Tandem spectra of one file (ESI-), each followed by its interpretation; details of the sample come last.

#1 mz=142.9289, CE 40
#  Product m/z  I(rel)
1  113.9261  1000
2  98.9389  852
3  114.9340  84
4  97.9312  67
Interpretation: Reads as inorganic or metal-containing ion. tR 14.4 min.

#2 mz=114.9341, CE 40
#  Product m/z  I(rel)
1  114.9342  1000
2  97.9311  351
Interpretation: Reads as inorganic or metal-containing ion. A better scan would help confirm this. tR 14.3 min.

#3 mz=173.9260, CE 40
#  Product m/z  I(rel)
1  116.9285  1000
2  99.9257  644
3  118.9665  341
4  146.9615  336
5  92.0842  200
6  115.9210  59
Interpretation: Reads as inorganic or metal-containing ion. tR 14.5 min.

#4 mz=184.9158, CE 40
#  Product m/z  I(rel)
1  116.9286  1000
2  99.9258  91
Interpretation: Reads as inorganic or metal-containing ion. tR 14.3 min.

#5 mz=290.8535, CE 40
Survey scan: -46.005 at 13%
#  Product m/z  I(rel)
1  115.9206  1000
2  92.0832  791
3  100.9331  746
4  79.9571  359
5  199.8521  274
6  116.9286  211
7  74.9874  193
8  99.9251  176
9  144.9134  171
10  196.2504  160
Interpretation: Reads as inorganic or metal-containing ion. tR 14.6 min.

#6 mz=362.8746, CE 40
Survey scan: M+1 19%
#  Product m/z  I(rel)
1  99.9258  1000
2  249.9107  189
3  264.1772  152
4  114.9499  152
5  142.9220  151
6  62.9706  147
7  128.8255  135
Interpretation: Reads as inorganic or metal-containing ion. tR 14.6 min.

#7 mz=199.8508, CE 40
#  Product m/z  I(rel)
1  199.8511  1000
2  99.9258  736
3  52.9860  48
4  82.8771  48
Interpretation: Reads as inorganic or metal-containing ion. A better scan would help confirm this. tR 14.3 min.

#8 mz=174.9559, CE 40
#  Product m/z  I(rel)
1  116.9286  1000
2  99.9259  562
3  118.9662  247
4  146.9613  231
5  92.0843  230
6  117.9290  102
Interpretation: Reads as inorganic or metal-containing ion. The spectrum may be mixed. tR 14.5 min.

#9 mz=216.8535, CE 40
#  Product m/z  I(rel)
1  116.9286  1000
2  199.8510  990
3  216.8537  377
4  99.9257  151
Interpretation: Reads as inorganic or metal-containing ion. tR 14.6 min.

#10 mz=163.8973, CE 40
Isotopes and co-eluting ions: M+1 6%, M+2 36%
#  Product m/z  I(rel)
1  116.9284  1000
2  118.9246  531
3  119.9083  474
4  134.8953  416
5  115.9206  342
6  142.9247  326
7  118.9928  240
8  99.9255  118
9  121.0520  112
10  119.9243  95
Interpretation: Reads as inorganic or metal-containing ion. tR 14.4 min.

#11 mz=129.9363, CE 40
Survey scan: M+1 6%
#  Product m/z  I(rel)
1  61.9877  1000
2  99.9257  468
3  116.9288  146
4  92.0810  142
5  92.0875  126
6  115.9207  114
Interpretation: Reads as inorganic or metal-containing ion. tR 14.2 min.

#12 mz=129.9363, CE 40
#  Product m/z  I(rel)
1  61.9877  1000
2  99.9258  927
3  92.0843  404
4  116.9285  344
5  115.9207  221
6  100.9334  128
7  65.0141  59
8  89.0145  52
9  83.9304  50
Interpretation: Reads as inorganic or metal-containing ion. tR 14.6 min.

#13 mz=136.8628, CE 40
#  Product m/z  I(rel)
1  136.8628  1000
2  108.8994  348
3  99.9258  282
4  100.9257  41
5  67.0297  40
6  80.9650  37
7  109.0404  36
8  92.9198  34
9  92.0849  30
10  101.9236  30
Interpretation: Reads as inorganic or metal-containing ion. The spectrum may be mixed. tR 14.4 min.

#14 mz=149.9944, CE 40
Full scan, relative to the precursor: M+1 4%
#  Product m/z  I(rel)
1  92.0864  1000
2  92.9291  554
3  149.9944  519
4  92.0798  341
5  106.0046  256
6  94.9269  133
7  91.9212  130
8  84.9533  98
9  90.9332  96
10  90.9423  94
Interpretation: Reads as inorganic or metal-containing ion. A better scan would help confirm this. tR 14.6 min.

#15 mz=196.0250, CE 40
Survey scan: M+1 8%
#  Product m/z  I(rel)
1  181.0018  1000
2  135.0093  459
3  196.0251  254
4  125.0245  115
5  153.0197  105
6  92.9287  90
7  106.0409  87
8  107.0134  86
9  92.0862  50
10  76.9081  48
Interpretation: [M-H]- of C8H7NO5; a weak lead is 5-Nitrovanillin, COc1cc(C=O)cc([N+](=O)[O-])c1O or something close to it. tR 14.6 min.
Peak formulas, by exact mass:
- 125.0245 C6H5O3- (C2HNO2 lost)
- 153.0197 C7H5O4- (HNCO lost)
- 196.0251 C8H6NO5- precursor
Possible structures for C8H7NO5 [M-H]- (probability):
- 5-Nitrovanillin, COc1cc(C=O)cc([N+](=O)[O-])c1O: 44%
- none of these: 56%

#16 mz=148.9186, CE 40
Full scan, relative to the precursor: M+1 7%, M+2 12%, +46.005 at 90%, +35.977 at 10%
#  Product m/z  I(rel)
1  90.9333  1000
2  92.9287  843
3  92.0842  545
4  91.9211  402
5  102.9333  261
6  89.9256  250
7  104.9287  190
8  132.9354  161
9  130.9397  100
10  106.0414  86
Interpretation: Reads as inorganic or metal-containing ion. tR 14.6 min.

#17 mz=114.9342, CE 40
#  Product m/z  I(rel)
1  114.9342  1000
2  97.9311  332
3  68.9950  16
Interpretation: Reads as inorganic or metal-containing ion. A better scan would help confirm this. tR 14.5 min.

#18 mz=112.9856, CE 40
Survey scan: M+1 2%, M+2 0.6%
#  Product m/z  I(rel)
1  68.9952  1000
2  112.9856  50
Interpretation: [M-H]- of C2HF3O2, probably Trifluoroacetic acid, O=C(O)C(F)(F)F. Class: Carboxylic acids and derivatives. A better scan would help confirm this. tR 14.6 min.
Peak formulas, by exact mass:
- 68.9952 CF3- (CO2 lost)
- 112.9856 C2F3O2- precursor
Possible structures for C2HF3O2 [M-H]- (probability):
- Trifluoroacetic acid, O=C(O)C(F)(F)F: 77%
- none of these: 23%

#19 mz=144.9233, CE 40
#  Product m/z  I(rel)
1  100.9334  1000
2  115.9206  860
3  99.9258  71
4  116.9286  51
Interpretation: Reads as inorganic or metal-containing ion. tR 14.3 min.

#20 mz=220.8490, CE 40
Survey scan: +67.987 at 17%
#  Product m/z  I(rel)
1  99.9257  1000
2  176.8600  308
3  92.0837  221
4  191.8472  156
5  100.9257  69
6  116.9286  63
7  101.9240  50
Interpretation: Reads as inorganic or metal-containing ion. tR 14.3 min.

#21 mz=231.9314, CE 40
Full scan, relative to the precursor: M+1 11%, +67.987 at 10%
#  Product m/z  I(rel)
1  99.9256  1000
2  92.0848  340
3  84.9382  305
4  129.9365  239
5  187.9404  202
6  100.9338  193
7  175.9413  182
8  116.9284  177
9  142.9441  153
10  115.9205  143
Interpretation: Reads as inorganic or metal-containing ion. tR 14.8 min.

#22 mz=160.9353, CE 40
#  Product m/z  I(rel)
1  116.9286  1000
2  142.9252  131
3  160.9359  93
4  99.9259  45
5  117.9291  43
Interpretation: Reads as inorganic or metal-containing ion. tR 14.4 min.

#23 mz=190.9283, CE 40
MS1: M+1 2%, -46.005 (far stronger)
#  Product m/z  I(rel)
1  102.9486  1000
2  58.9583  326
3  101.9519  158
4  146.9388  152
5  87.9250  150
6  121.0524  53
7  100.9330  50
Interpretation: Reads as inorganic or metal-containing ion. tR 14.8 min.

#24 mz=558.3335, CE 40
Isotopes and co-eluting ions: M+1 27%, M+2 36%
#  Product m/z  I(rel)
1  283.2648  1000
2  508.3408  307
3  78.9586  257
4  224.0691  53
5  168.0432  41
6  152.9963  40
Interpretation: Tentatively the lipid LPC 18:0 (C26H54NO7P, [M+Cl]-). tR 14.7 min.
Peak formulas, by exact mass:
- 283.2648 C18H35O2-

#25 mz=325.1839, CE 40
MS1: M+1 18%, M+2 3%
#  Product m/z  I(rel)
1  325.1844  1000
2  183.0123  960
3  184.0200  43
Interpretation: [M-H]- of C18H30O3S; a weak lead is 4-dodecan-6-ylbenzenesulfonic acid, CCCCCCC(CCCCC)c1ccc(S(=O)(=O)O)cc1 or something close to it. Class: Benzene and substituted derivatives. tR 14.3 min.
Peak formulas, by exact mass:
- 183.0123 C8H7O3S-
- 325.1844 C18H29O3S- precursor
Possible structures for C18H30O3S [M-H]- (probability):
- 4-dodecan-3-ylbenzenesulfonic acid, CCCCCCCCCC(CC)c1ccc(S(=O)(=O)O)cc1: 30%
- 4-dodecan-2-ylbenzenesulfonic acid, CCCCCCCCCCC(C)c1ccc(S(=O)(=O)O)cc1: 9%
- 4-dodecan-6-ylbenzenesulfonic acid, CCCCCCC(CCCCC)c1ccc(S(=O)(=O)O)cc1: 3%
- 4-(4,6,8-trimethylnonan-3-yl)benzenesulfonic acid, CCC(c1ccc(S(=O)(=O)O)cc1)C(C)CC(C)CC(C)C: 3%
- none of these: 55%

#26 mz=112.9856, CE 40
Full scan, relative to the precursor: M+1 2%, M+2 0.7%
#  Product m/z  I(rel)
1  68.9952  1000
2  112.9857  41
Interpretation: Ion C2F3O2-, likely [M-H]- of C2HF3O2; structure open. tR 14.4 min.
Peak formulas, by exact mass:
- 68.9952 CF3- (CO2 lost)
- 112.9857 C2F3O2- precursor
Possible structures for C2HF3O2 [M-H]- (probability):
- Trifluoroacetic acid, O=C(O)C(F)(F)F: 15%
- 2,2-difluoro-2-hydroxyacetyl fluoride, O=C(F)C(O)(F)F: 6%
- none of these: 79%

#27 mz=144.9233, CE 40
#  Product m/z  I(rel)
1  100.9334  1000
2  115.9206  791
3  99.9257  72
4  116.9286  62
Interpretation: Reads as inorganic or metal-containing ion. tR 14.8 min.

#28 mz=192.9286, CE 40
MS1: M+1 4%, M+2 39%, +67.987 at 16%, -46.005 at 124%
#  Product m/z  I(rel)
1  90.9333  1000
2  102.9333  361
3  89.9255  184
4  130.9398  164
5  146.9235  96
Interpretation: Reads as inorganic or metal-containing ion. tR 14.8 min.

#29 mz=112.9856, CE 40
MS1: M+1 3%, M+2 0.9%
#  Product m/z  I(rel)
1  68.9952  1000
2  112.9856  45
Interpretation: Ion C2F3O2-, likely [M-H]- of C2HF3O2; structure open. tR 14.9 min.
Peak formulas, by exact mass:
- 68.9952 CF3- (CO2 lost)
- 112.9856 C2F3O2- precursor
Possible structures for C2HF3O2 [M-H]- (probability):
- Trifluoroacetic acid, O=C(O)C(F)(F)F: 31%
- 2,2-difluoro-2-hydroxyacetyl fluoride, O=C(F)C(O)(F)F: 6%
- none of these: 63%

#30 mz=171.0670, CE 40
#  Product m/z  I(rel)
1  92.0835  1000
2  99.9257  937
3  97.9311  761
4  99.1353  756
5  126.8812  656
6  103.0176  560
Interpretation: Reads as inorganic or metal-containing ion. A better scan would help confirm this. tR 14.7 min.

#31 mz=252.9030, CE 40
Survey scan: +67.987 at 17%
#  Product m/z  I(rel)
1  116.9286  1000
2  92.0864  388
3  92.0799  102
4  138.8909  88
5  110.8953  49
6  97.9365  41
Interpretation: Reads as inorganic or metal-containing ion. tR 14.3 min.

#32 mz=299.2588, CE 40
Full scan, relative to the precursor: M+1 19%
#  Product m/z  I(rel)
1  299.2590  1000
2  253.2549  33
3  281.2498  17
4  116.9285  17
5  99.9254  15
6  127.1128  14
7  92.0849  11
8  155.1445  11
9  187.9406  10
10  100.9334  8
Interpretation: The ion is C18H35O3-. tR 14.6 min.

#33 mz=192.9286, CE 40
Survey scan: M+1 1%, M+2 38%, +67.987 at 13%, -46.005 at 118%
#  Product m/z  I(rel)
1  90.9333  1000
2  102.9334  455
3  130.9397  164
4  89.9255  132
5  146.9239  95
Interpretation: Reads as inorganic or metal-containing ion. tR 14.4 min.

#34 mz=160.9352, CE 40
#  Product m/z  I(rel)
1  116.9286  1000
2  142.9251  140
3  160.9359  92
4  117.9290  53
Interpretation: Reads as inorganic or metal-containing ion. tR 14.9 min.

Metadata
Sample origin: Canis lupus familiaris
Acquired on: Thermo Q Exactive Orbitrap
Preparation in this study: Serum (100 µL) precipitated with 8:1:1 acetonitrile:methanol:acetone, dried, reconstituted in 0.1% formic acid; reversed-phase C18-PFP UHPLC, Q Exactive Orbitrap, positive and negative ESI separate injections.
Run details: material: serum; chromatography: Reversed phase; ACE Excel 2 C18-PFP (100 x 2.1mm, 2um)
Study: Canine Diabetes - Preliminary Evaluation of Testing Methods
